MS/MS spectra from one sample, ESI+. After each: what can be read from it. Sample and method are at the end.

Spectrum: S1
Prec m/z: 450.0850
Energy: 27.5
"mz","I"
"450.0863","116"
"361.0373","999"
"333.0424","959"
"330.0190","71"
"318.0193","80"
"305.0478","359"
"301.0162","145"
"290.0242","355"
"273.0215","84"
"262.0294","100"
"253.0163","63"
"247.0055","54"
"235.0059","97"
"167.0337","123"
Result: Candidate ion formulas, none certain: C20H20NO9S+ (score 0.89, explains 98%). Assuming C20H20NO9S+: main product ions: 361.0373 C17H13O7S+, 333.0424 C16H13O6S+, 305.0478 C15H13O5S+, 301.0162 C15H9O5S+, 273.0215 C14H9O4S+, 253.0163 C11H9O5S+, 247.0055 C12H7O4S+, 235.0059 C11H7O4S+, 167.0337 C8H7O4+.

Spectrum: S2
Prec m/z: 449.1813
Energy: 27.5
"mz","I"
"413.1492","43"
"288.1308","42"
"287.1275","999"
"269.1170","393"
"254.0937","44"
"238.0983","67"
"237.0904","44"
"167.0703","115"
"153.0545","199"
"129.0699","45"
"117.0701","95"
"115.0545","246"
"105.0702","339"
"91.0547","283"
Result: Small ions: 153.0545 C8H9O3+, 117.0701 C9H9+, 115.0545 C9H7+, 105.0702 C8H9+, 91.0547 C7H7+. Possible markers: 91.0547 (benzyl or tropylium). Candidate ion formulas, none certain: C24H25N4O5+ (score 0.31, explains 88%).

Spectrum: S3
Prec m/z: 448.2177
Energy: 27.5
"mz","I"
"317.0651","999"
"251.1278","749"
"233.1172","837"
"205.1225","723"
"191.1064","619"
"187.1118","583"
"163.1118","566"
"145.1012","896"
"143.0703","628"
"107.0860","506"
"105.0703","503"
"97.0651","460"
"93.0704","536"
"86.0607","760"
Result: Ion formula C20H34NO10+; adduct and structure open.
Fragment ions: 251.1278 = C14H19O4+ loss of C6H15NO6 | 233.1172 = C14H17O3+ | 205.1225 = C13H17O2+ | 191.1064 = C12H15O2+ | 187.1118 = C13H15O+ | 163.1118 = C11H15O+ | 145.1012 = C11H13+ | 143.0703 = C7H11O3+ | 107.0860 = C8H11+ | 105.0703 = C8H9+ | 97.0651 = C6H9O+ | 93.0704 = C7H9+

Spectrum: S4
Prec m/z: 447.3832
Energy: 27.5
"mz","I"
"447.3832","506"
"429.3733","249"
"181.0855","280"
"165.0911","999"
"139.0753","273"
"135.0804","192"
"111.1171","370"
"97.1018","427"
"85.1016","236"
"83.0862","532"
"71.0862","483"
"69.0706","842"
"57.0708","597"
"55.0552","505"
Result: Best ion formula, uncertain: C29H51O3+. This spectrum alone may not be enough to confirm it.
Fragment ions: 447.3832 = C29H51O3+ (precursor) | 429.3733 = C29H49O2+ loss of H2O | 181.0855 = C10H13O3+ | 165.0911 = C10H13O2+ | 139.0753 = C8H11O2+ | 135.0804 = C9H11O+ | 111.1171 = C8H15+ | 97.1018 = C7H13+ | 85.1016 = C6H13+ | 83.0862 = C6H11+ | 71.0862 = C5H11+ | 69.0706 = C5H9+ | 57.0708 = C4H9+ | 55.0552 = C4H7+
Candidates for C29H50O3 [M+H]+, with the chance of each: Tocopherylquinone, CC1=C(C)C(=O)C(CCC(C)(O)CCCC(C)CCCC(C)CCCC(C)C)=C(C)C1=O, p=0.28 | Cc1c(O)c(C)c2c(c1CO)OC(C)(CCCC(C)CCCC(C)CCCC(C)C)CC2, p=0.14 | Cc1c(C)c2c(c(C)c1O)CCC(C)(CCCC(C)CCCC(C)CCCC(C)(C)O)O2, p=0.06 | CC1=C(C)C(C)(O)C(=O)C2=C1OC(C)(CCCC(C)CCCC(C)CCCC(C)C)CC2, p=0.04 | CCCCCCCCCCCCCCCCC(C)(O)CCC1=C(C)C(=O)C(C)=C(C)C1=O, p=0.04 | something else, p=0.44

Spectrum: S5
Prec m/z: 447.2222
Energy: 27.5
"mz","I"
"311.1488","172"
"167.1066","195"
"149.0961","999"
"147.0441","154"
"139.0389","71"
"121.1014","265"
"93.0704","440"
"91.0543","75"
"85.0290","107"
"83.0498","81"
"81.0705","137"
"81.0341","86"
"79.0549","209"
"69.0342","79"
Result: Likely formula C21H34O10 ([M+H]+, ion C21H35O10+). Class: Saccharolipids.
Fragment ions: 311.1488 = C16H23O6+ loss of C5H12O4 | 167.1066 = C10H15O2+ | 149.0961 = C10H13O+ | 147.0441 = C9H7O2+ | 139.0389 = C7H7O3+ | 121.1014 = C9H13+ | 93.0704 = C7H9+ | 91.0543 = C7H7+ | 85.0290 = C4H5O2+ | 83.0498 = C5H7O+ | 81.0705 = C6H9+ | 81.0341 = C5H5O+ | 79.0549 = C6H7+ | 69.0342 = C4H5O+

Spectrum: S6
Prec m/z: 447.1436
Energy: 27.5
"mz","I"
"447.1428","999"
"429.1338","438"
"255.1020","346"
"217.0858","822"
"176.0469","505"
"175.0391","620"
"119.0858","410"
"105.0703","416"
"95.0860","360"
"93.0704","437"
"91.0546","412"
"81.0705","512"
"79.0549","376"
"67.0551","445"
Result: Best ion formula, uncertain: C26H23O7+.
Fragment ions: 447.1428 = C26H23O7+ (precursor) | 429.1338 = C26H21O6+ loss of H2O | 255.1020 = C16H15O3+ loss of C10H8O4 | 217.0858 = C13H13O3+ | 176.0469 = C10H8O3+• | 175.0391 = C10H7O3+ | 119.0858 = C9H11+ | 105.0703 = C8H9+ | 95.0860 = C7H11+ | 93.0704 = C7H9+ | 91.0546 = C7H7+ | 81.0705 = C6H9+ | 79.0549 = C6H7+ | 67.0551 = C5H7+

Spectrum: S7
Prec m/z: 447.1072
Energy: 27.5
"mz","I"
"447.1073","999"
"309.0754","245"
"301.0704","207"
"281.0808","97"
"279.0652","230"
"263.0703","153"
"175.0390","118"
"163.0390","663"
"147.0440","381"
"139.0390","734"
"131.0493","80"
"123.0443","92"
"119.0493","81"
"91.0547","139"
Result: Best ion formula, uncertain: C25H19O8+.
Fragment ions: 447.1073 = C25H19O8+ (precursor) | 309.0754 = C18H13O5+ loss of C7H6O3 | 301.0704 = C16H13O6+ loss of C9H6O2 | 281.0808 = C17H13O4+ loss of C8H6O4 | 279.0652 = C17H11O4+ loss of C8H8O4 | 263.0703 = C17H11O3+ loss of C8H8O5 | 175.0390 = C10H7O3+ | 163.0390 = C9H7O3+ | 147.0440 = C9H7O2+ | 139.0390 = C7H7O3+ | 131.0493 = C9H7O+ | 123.0443 = C7H7O2+ | 119.0493 = C8H7O+ | 91.0547 = C7H7+

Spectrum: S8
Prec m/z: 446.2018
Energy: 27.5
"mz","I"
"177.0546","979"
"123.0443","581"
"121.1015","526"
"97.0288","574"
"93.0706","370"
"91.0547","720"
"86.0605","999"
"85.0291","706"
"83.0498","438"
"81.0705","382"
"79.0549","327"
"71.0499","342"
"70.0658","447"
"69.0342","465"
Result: Best ion formula, uncertain: C20H32NO10+.
Fragment ions: 177.0546 = C10H9O3+ | 123.0443 = C7H7O2+ | 121.1015 = C9H13+ | 97.0288 = C5H5O2+ | 93.0706 = C7H9+ | 91.0547 = C7H7+ | 85.0291 = C4H5O2+ | 83.0498 = C5H7O+ | 81.0705 = C6H9+ | 79.0549 = C6H7+ | 71.0499 = C4H7O+ | 69.0342 = C4H5O+

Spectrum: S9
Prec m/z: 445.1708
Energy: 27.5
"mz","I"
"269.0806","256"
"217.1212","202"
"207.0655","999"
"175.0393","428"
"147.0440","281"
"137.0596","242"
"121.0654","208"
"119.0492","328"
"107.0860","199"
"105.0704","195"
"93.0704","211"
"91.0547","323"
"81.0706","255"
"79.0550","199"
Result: Best ion formula, uncertain: C20H29O11+.
Fragment ions: 207.0655 = C11H11O4+ | 175.0393 = C10H7O3+ | 147.0440 = C9H7O2+ | 137.0596 = C8H9O2+ | 121.0654 = C8H9O+ | 119.0492 = C8H7O+ | 107.0860 = C8H11+ | 105.0704 = C8H9+ | 93.0704 = C7H9+ | 91.0547 = C7H7+ | 81.0706 = C6H9+ | 79.0550 = C6H7+

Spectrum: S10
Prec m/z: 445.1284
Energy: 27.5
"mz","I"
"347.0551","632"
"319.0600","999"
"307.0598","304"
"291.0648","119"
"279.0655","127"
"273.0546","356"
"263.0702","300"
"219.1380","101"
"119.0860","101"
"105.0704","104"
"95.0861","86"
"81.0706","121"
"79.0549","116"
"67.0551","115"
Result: Best ion formula, uncertain: C26H21O7+.
Fragment ions: 347.0551 = C20H11O6+ loss of C6H10O | 319.0600 = C19H11O5+ loss of C7H10O2 | 307.0598 = C18H11O5+ loss of C8H10O2 | 291.0648 = C18H11O4+ loss of C8H10O3 | 279.0655 = C17H11O4+ loss of C9H10O3 | 263.0702 = C17H11O3+ loss of C9H10O4 | 119.0860 = C9H11+ | 105.0704 = C8H9+ | 95.0861 = C7H11+ | 81.0706 = C6H9+ | 79.0549 = C6H7+ | 67.0551 = C5H7+

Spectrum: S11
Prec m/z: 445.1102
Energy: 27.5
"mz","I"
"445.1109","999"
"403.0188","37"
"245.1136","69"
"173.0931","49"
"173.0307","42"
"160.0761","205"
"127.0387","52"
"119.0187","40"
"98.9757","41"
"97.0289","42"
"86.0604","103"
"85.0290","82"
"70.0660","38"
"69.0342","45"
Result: Small ions: 127.0387 C6H7O3+, 97.0289 C5H5O2+, 86.0604 C4H8NO+.

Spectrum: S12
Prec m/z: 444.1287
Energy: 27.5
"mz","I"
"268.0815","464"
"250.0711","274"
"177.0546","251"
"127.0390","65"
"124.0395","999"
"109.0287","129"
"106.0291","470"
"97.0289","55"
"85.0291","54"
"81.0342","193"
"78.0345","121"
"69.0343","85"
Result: Candidate ion formulas, none certain: C22H22NO9+ (score 0.71, explains 76%). If right, neutral C22H21NO9, [M+H]+. Assuming C22H22NO9+: fragment formulas: 268.0815 C12H14NO6+, 250.0711 C12H12NO5+, 177.0546 C10H9O3+, 127.0390 C6H7O3+, 124.0395 C6H6NO2+, 109.0287 C6H5O2+, 106.0291 C6H4NO+, 97.0289 C5H5O2+, 85.0291 C4H5O2+, 81.0342 C5H5O+, 78.0345 C5H4N+, 69.0343 C4H5O+.

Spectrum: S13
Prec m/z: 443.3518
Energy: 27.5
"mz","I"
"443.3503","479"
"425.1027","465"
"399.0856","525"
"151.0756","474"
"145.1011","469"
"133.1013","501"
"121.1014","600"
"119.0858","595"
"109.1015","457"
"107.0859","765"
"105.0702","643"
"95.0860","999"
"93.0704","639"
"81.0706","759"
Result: Likely formula C29H46O3 ([M+H]+, ion C29H47O3+).
Fragment ions: 443.3503 = C29H47O3+ (precursor) | 151.0756 = C9H11O2+ | 145.1011 = C11H13+ | 133.1013 = C10H13+ | 121.1014 = C9H13+ | 119.0858 = C9H11+ | 109.1015 = C8H13+ | 107.0859 = C8H11+ | 105.0702 = C8H9+ | 95.0860 = C7H11+ | 93.0704 = C7H9+ | 81.0706 = C6H9+
Candidates for C29H46O3 [M+H]+, with the chance of each: C=C(C)C1CCC2(C)CCC3(C)C(CCC4C5(C)C(O)OC(=O)C(C)(C)C5CCC43C)C12, p=0.08 | CC1(C)CCC23CCC4C5(C)CCC6C(C)(C)C(O)CCC6(C)C5CCC4(OC2=O)C3C1, p=0.03 | something else, p=0.89

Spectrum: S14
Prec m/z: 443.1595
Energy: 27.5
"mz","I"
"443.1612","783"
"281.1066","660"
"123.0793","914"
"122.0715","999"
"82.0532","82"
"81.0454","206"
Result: Best ion formula, uncertain: C18H27N4O7S+.
Fragment ions: 443.1612 = C18H27N4O7S+ (precursor) | 281.1066 = C12H17N4O2S+ loss of C6H10O5 | 123.0793 = C6H9N3+• | 122.0715 = C6H8N3+ | 81.0454 = C4H5N2+
Candidates for C18H26N4O7S [M+H]+, with the chance of each: Cc1ncc(Cn2c(C)c(CCOC3OC(CO)C(O)C(O)C3O)sc2=O)c(N)n1 (in silico), p=0.17 | something else, p=0.83

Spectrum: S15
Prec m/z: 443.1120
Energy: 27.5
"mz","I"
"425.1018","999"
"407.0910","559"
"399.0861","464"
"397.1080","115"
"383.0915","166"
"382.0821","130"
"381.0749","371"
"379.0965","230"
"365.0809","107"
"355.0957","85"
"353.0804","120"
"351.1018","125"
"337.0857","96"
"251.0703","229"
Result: Precursor loses H2O to 425.1018, 2 H2O to 407.0910, C2H4O2 to 383.0915, CH2O2 + H2O to 379.0965. Candidate ion formulas, none certain: C26H19O7+ (score 0.63, explains 78%); C18H23N2O9S+ (score 0.33, explains 90%). Assuming C26H19O7+: fragments: 425.1018 C26H17O6+, 407.0910 C26H15O5+, 399.0861 C24H15O6+, 397.1080 C25H17O5+, 383.0915 C24H15O5+, 379.0965 C25H15O4+, 365.0809 C24H13O4+, 353.0804 C23H13O4+, 351.1018 C24H15O3+, 337.0857 C23H13O3+, 251.0703 C16H11O3+.

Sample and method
Study organism: Carya illinoinensis
Acquired on: Q Exactive
Study: Reference metabolome of Carya illinoinensis, several tissues, redundant spectra removed
